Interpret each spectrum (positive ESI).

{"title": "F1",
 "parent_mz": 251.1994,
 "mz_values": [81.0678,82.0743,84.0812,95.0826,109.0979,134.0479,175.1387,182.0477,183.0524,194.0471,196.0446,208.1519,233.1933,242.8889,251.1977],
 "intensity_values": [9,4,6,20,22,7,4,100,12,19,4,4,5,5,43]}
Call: Ion formula probably C16H27O2+. This scan alone may not settle the call. tR 4.0 min.

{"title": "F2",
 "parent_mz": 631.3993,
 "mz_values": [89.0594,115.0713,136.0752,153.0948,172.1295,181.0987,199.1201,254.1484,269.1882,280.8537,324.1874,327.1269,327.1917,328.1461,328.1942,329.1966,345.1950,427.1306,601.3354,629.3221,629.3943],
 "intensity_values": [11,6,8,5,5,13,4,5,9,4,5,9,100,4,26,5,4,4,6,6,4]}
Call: Fragments with one fitting formula: 136.0752 C8H10NO+, 89.0594 C4H9O2+. No confident formula. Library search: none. tR 4.3 min.

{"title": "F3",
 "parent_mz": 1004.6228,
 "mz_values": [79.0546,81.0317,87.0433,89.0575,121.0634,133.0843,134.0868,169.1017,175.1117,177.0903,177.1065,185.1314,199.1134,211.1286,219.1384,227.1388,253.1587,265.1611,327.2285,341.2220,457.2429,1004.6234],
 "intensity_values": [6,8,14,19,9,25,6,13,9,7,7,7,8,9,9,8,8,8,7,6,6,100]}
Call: Fragments with one fitting formula: 87.0433 C4H7O2+. No confident formula. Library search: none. tR 3.4 min.

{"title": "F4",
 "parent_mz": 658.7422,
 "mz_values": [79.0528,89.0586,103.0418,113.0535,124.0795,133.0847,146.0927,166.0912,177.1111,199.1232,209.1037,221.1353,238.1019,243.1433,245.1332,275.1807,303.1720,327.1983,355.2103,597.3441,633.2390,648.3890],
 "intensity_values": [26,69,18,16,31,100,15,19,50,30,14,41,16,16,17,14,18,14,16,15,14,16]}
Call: Fragments with one fitting formula: 133.0847 C6H13O3+, 89.0586 C4H9O2+, 79.0528 C6H7+. No confident formula. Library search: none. tR 4.0 min.

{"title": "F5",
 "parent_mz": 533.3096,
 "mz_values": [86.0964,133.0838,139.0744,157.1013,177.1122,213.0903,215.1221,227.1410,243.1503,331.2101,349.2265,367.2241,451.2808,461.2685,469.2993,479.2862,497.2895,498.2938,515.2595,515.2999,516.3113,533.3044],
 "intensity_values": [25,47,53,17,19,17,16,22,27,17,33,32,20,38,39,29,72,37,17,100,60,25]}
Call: Fragments with one fitting formula: 86.0964 C5H12N+. No confident formula. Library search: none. tR 4.1 min.

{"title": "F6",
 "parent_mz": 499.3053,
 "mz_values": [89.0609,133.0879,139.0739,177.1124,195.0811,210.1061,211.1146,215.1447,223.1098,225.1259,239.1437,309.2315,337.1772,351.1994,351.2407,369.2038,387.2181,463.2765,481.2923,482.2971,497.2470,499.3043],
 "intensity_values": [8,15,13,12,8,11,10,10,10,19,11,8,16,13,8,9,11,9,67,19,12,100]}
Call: Precursor loses H2O to 481.2923. No confident formula. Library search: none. tR 4.2 min.

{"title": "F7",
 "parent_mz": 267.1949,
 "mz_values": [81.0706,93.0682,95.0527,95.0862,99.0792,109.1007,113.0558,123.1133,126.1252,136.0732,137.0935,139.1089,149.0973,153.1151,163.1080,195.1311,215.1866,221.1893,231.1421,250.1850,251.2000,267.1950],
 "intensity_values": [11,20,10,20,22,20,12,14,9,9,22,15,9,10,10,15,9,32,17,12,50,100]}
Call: Precursor loses CH2O2 to 221.1893. Fragments with one fitting formula: 109.1007 C8H13+. No confident formula. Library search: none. tR 4.3 min.

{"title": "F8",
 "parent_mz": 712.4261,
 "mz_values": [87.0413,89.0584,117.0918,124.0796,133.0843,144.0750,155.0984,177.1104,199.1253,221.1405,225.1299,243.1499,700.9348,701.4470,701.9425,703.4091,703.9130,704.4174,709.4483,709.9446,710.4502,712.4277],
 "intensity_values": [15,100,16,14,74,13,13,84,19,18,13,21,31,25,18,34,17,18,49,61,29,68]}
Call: Fragments with one fitting formula: 144.0750 C5H10N3O2+, 89.0584 C4H9O2+. No confident formula. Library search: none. tR 3.7 min.

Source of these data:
Sample origin: Homo sapiens
MS platform: maXis impact HD
Material: stool (fecal swab)
Extract: 90% ethanol-water
Method: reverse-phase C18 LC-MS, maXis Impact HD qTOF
Study: American Gut Phase 1 - Metabolomics
